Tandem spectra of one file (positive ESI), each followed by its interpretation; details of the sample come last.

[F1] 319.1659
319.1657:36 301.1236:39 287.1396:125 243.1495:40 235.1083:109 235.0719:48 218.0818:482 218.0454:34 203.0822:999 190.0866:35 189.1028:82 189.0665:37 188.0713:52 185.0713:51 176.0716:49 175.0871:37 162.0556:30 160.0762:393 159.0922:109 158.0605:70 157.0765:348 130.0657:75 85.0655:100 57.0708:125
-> Likely formula C17H22N2O4 ([M+H]+, ion C17H23N2O4+). Retention time: 10.6 min.
Peak assignments: 57.0708 = C4H9+ | 85.0655 = C5H9O+ | 130.0657 = C9H8N+ | 157.0765 = C10H9N2+ | 158.0605 = C10H8NO+ | 159.0922 = C10H11N2+ | 160.0762 = C10H10NO+ | 176.0716 = C10H10NO2+ | 185.0713 = C11H9N2O+ | 188.0713 = C11H10NO2+ | 189.1028 = C11H13N2O+ | 203.0822 = C11H11N2O2+ | 218.0818 = C12H12NO3+ | 235.0719 = C11H11N2O4+ loss of C6H12 | 235.1083 = C12H15N2O3+ loss of C5H8O | 287.1396 = C16H19N2O3+ loss of CH4O | 319.1657 = precursor

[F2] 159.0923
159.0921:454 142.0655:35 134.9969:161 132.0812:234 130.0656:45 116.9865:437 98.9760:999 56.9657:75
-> Tentative composition C10H11N2+. Much of the strong signal is not assigned to this ion. Retention time: 10.5 min.

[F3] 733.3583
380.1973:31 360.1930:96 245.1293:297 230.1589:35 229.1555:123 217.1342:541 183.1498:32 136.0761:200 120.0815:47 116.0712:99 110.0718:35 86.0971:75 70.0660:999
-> Tentative composition C38H49N6O9+. Retention time: 10.8 min.
Ranked candidates for C38H50N6O10 [M+H-H2O]+: 0.30 beta-Casomorphin (1-6), CC(C)C(NC(=O)C(Cc1ccccc1)NC(=O)C1CCCN1C(=O)C(N)Cc1ccc(O)cc1)C(=O)NC(CCC(=O)O)C(=O)N1CCCC1C(=O)O | 0.70 other
Peak assignments: 70.0660 = C4H8N+ | 86.0971 = C5H12N+ | 116.0712 = C5H10NO2+ | 120.0815 = C8H10N+ | 136.0761 = C8H10NO+ | 217.1342 = C13H17N2O+ | 229.1555 = C11H21N2O3+ | 245.1293 = C14H17N2O2+ | 360.1930 = C19H26N3O4+

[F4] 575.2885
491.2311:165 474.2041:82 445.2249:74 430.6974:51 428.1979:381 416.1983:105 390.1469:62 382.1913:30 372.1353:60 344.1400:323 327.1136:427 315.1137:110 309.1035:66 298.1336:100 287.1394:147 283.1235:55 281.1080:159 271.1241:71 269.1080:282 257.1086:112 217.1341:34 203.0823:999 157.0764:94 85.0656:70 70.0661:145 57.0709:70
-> By mass alone: 157.0764 C10H9N2+. Ranked ion formulas (unconfirmed): C32H39N4O6+ 0.21. Retention time: 10.6 min.

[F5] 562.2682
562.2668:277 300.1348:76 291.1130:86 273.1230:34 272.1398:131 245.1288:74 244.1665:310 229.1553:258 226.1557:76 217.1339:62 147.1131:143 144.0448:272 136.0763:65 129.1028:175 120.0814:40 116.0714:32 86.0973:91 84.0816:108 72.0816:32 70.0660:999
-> By mass alone: 147.1131 C6H15N2O2+, 136.0763 C8H10NO+, 129.1028 C6H13N2O+. Retention time: 10.5 min.

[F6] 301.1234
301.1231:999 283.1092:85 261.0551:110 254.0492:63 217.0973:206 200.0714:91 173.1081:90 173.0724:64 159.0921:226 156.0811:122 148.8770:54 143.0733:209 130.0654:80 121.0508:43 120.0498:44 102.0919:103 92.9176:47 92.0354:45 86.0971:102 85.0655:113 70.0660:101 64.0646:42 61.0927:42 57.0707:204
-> By mass alone: 173.1081 C11H13N2+, 159.0921 C10H11N2+, 156.0811 C11H10N+, 130.0654 C9H8N+, 102.0919 C5H12NO+, 86.0971 C5H12N+, 85.0655 C5H9O+. Possible markers: 159.0921 (tryptophan immonium), 130.0654 (indole methylene), 86.0971 (leucine or isoleucine immonium). Retention time: 10.5 min.

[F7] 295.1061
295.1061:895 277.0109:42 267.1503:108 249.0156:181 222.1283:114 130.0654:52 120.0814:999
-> Tentative composition C12H20KN2O4+. Another ion of the same compound would help confirm this. Retention time: 10.7 min.
Peak assignments: 120.0814 = C8H10N+ | 130.0654 = C9H8N+ | 295.1061 = precursor

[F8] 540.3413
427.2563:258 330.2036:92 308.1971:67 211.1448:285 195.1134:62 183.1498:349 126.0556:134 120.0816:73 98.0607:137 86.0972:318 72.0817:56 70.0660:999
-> Tentatively CCC(C)C(N)C(=O)N1CCCC1C(=O)N1CCCC1C(=O)NC(CC(C)C)C(=O)NC(C(=O)O)C(C)O or a related isomer (C26H45N5O7, [M+H]+). Likely class: Polypeptides. Retention time: 10.8 min.
Ranked candidates for C26H45N5O7 [M+H]+: 0.28 CCC(C)C(N)C(=O)N1CCCC1C(=O)N1CCCC1C(=O)NC(CC(C)C)C(=O)NC(C(=O)O)C(C)O | 0.03 CCC(C)C(N)C(=O)N1CCCC1C(=O)N1CCCC1C(=O)NC(C(=O)NC(C(=O)O)C(C)O)C(C)CC (in silico) | 0.03 CC(C)CC(N)C(=O)N1CCCC1C(=O)N1CCCC1C(=O)NC(CC(C)C)C(=O)NC(C(=O)O)C(C)O (in silico) | 0.66 other
Peak assignments: 70.0660 = C4H8N+ | 72.0817 = C4H10N+ | 86.0972 = C5H12N+ | 98.0607 = C5H8NO+ | 120.0816 = C8H10N+ | 126.0556 = C6H8NO2+ | 183.1498 = C10H19N2O+ | 195.1134 = C10H15N2O2+ | 211.1448 = C11H19N2O2+ | 308.1971 = C16H26N3O3+ | 330.2036 = C15H28N3O5+ | 427.2563 = C20H35N4O6+

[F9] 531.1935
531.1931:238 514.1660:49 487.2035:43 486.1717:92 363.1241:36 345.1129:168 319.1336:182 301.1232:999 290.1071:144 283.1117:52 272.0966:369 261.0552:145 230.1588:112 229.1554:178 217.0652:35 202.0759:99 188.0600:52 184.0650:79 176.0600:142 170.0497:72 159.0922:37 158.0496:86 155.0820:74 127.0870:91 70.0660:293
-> By mass alone: 155.0820 C7H11N2O2+, 127.0870 C6H11N2O+. Retention time: 10.6 min.

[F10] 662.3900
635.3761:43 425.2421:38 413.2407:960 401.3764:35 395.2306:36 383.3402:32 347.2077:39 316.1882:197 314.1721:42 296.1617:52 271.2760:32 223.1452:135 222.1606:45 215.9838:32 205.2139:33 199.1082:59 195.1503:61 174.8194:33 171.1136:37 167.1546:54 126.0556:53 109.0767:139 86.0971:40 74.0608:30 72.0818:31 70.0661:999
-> By mass alone: 167.1546 C10H19N2+, 126.0556 C6H8NO2+, 109.0767 C6H9N2+. Retention time: 11.0 min.

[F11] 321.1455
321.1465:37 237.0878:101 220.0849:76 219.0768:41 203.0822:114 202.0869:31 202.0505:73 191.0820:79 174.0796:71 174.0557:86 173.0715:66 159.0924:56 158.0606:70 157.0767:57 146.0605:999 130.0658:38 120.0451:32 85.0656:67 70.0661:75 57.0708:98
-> Likely formula C16H20N2O5 ([M+H]+, ion C16H21N2O5+). Retention time: 10.6 min.
Peak assignments: 57.0708 = C4H9+ | 70.0661 = C4H8N+ | 85.0656 = C5H9O+ | 146.0605 = C9H8NO+ | 157.0767 = C10H9N2+ | 158.0606 = C10H8NO+ | 159.0924 = C10H11N2+ | 173.0715 = C10H9N2O+ | 174.0557 = C10H8NO2+ | 191.0820 = C10H11N2O2+ | 202.0505 = C11H8NO3+ | 203.0822 = C11H11N2O2+ | 219.0768 = C11H11N2O3+ | 237.0878 = C11H13N2O4+ loss of C5H8O | 321.1465 = precursor

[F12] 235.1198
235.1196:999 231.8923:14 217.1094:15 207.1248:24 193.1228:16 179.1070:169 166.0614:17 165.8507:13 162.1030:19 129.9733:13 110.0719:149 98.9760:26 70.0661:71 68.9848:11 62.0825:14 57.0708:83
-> Composition C11H15N4O2+; not identified further. Likely class: Carboxylic acids and derivatives. Retention time: 10.8 min.
Peak assignments: 57.0708 = C4H9+ | 70.0661 = C4H8N+ | 110.0719 = C5H8N3+ | 162.1030 = C9H12N3+ loss of C2H3NO2 | 166.0614 = C7H8N3O2+ loss of C4H7N | 207.1248 = C10H15N4O+ loss of CO | 217.1094 = C11H13N4O+ loss of H2O | 235.1196 = precursor

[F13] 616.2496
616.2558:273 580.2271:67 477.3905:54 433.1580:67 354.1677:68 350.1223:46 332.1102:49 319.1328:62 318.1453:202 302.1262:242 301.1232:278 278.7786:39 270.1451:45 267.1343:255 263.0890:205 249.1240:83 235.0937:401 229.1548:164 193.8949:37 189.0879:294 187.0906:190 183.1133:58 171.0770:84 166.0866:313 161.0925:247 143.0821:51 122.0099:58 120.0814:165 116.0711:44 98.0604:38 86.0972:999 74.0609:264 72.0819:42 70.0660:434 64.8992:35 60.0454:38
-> By mass alone: 171.0770 C7H11N2O3+, 161.0925 C6H13N2O3+, 143.0821 C6H11N2O2+, 120.0814 C8H10N+, 86.0972 C5H12N+. Possible markers: 120.0814 (phenylalanine immonium), 86.0972 (leucine or isoleucine immonium). Retention time: 10.6 min.

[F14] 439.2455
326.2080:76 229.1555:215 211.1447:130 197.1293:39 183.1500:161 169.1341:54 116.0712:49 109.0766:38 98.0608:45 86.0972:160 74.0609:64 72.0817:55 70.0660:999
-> By mass alone: 169.1341 C9H17N2O+, 86.0972 C5H12N+. Possible markers: 86.0972 (leucine or isoleucine immonium). Retention time: 10.8 min.

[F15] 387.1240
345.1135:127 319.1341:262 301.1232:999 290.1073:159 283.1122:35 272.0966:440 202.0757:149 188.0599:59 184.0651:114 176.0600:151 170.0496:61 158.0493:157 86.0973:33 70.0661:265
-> Precursor loses C2H2O to 345.1135, C3H2O3 to 301.1232. Ranked ion formulas (unconfirmed): C16H21ClFN4O4+ 0.72. The first would be C16H20ClFN4O4 as [M+H]+. If C16H21ClFN4O4+: assigned ions: 345.1135 C14H19ClFN4O3+, 170.0496 C4H10ClFN3O+, 70.0661 C4H8N+. Retention time: 10.7 min.

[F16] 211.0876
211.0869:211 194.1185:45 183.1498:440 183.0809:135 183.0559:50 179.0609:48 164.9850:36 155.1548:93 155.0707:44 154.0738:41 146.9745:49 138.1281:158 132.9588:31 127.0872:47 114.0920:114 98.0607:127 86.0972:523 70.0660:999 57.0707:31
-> Tentative composition C13H11N2O+. This spectrum alone may not be enough to confirm it. Retention time: 10.9 min.

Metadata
Species: Pseudomonas plecoglossicida
Instrument: Q Exactive
Study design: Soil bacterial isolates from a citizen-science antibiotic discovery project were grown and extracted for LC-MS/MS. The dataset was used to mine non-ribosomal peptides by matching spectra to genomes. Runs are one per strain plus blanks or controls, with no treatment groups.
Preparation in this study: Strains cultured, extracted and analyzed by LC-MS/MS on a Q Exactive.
This injection: strain: YNA158
Study: Tiny Earth JGI strains Batch 1
Tags: Tiny Earth, JGI, Antibiotic Discovery
